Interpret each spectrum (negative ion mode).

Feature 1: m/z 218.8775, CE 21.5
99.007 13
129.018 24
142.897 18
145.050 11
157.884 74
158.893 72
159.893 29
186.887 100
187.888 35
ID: Likely inorganic or metal-containing ion. Retention 15.3 min.

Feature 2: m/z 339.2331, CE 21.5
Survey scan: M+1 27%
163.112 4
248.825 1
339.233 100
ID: [M-H]- of C23H32O2, probably 2,2`-Methylenebis(6-tert-butyl-p-cresol), Cc1cc(Cc2cc(C)cc(C(C)(C)C)c2O)c(O)c(C(C)(C)C)c1. Retention 15.3 min.

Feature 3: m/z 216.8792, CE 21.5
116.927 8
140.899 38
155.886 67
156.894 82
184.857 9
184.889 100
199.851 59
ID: Likely inorganic or metal-containing ion. The spectrum may be mixed. Retention 15.3 min.

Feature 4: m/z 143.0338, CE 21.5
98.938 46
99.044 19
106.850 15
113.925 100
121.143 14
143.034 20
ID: Likely inorganic or metal-containing ion. The spectrum may be mixed. Retention 15.3 min.

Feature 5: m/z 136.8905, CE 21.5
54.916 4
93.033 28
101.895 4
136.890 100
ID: Likely inorganic or metal-containing ion. A better scan would help confirm this. The spectrum may be mixed. Retention 15.3 min.

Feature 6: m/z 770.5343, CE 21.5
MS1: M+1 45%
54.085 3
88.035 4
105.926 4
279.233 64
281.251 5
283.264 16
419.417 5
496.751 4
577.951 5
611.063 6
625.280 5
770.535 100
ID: Ion C42H77NO9P-, likely [M-H]- of C42H78NO9P; structure open. Likely class: Glycerophospholipids. A better scan would help confirm this. Retention 15.3 min.
Fragment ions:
- 279.233 C18H31O2-
- 283.264 C18H35O2-
- 770.535 C42H77NO9P- (precursor)

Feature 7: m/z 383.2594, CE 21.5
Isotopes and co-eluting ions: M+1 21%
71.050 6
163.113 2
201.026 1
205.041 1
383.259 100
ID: Ion formula probably C25H35O3-. Retention 15.3 min.
Fragment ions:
- 71.050 C4H7O-
- 163.113 C11H15O-
- 383.259 C25H35O3- (precursor)
Ranked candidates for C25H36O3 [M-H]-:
- 0.23 CC(C=CC1C(C)CC(O)C1CC=CCCCC(=O)O)CCc1ccccc1
- 0.04 CC(C=CC1C(O)CC(C)C1CC=CCCCC(=O)O)CCc1ccccc1
- 0.73 other

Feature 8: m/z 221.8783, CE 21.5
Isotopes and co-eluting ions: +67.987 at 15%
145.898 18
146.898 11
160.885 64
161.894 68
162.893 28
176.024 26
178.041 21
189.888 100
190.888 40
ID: Likely inorganic or metal-containing ion. Retention 15.3 min.

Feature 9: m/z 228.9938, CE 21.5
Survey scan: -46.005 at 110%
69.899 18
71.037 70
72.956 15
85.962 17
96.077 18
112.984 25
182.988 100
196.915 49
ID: Ion formula probably C4H3F6O4-. This ion alone may not settle the call. Retention 15.3 min.

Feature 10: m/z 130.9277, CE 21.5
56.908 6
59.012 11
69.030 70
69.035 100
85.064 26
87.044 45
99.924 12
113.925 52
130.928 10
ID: Likely inorganic or metal-containing ion. A better scan would help confirm this. The spectrum may be mixed. Retention 15.3 min.

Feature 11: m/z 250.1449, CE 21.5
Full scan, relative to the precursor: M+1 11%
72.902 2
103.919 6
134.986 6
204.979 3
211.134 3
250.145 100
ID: Likely inorganic or metal-containing ion. A better scan would help confirm this. Retention 15.3 min.

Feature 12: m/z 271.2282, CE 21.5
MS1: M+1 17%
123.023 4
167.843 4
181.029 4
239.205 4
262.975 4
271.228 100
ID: Ion formula probably C16H31O3-. A better scan would help confirm this. Retention 15.3 min.

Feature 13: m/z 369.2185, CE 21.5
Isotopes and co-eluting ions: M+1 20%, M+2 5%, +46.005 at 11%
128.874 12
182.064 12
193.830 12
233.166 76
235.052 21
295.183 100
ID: Ion formula probably C22H29N2O3-. A better scan would help confirm this. Retention 15.4 min.

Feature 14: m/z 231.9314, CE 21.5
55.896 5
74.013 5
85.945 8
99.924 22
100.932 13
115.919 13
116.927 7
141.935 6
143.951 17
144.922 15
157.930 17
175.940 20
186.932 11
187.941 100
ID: Likely inorganic or metal-containing ion. Retention 15.4 min.

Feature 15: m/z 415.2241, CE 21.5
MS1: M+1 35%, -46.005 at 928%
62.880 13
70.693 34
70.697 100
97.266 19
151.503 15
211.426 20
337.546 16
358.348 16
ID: Ion formula probably C23H31N2O5-. This ion alone may not settle the call. Much of the strong signal is not assigned to this ion. Retention 15.4 min.

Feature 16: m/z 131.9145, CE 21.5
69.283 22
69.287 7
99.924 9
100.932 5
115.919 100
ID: Likely inorganic or metal-containing ion. A better scan would help confirm this. Retention 15.4 min.

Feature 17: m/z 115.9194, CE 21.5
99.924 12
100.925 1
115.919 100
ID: Likely inorganic or metal-containing ion. A better scan would help confirm this. Retention 15.4 min.

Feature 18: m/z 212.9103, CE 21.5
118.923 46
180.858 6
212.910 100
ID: Likely inorganic or metal-containing ion. Retention 15.4 min.

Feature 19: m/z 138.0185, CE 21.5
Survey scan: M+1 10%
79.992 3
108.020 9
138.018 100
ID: Likely inorganic or metal-containing ion. A better scan would help confirm this. Retention 15.4 min.

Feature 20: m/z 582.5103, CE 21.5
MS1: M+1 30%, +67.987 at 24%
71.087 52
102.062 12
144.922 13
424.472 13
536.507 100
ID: Ion formula C35H68NO5-; adduct and structure open. Retention 15.4 min.

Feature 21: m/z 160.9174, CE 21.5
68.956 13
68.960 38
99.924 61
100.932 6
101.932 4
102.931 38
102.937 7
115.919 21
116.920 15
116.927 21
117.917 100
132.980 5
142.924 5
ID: Likely inorganic or metal-containing ion. The spectrum may be mixed. Retention 15.4 min.

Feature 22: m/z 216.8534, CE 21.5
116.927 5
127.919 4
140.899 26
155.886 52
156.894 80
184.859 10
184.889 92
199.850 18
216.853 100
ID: Likely inorganic or metal-containing ion. The spectrum may be mixed. Retention 15.5 min.

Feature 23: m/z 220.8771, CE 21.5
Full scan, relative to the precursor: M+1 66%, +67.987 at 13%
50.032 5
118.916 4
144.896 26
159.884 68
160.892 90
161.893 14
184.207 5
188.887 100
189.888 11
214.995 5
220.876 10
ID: Likely inorganic or metal-containing ion. Retention 15.5 min.

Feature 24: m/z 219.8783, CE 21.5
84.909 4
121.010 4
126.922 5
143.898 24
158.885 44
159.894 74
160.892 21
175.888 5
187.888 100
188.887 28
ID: Likely inorganic or metal-containing ion. Retention 15.5 min.

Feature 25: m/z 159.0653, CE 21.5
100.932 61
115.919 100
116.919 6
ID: Likely inorganic or metal-containing ion. The spectrum may be mixed. Retention 15.5 min.

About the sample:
Organism or sample type: Solanum lycopersicum
Instrument: Thermo Q Exactive Plus Orbitrap
Preparation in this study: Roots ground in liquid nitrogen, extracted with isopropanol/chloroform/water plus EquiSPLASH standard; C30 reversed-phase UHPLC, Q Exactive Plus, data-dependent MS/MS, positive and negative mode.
Treatment: hypoxia (48 h waterlogging)
Strain: Moneymaker
Extract: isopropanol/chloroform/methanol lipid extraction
Method: C30 reversed phase, negative mode
Material: roots
Study: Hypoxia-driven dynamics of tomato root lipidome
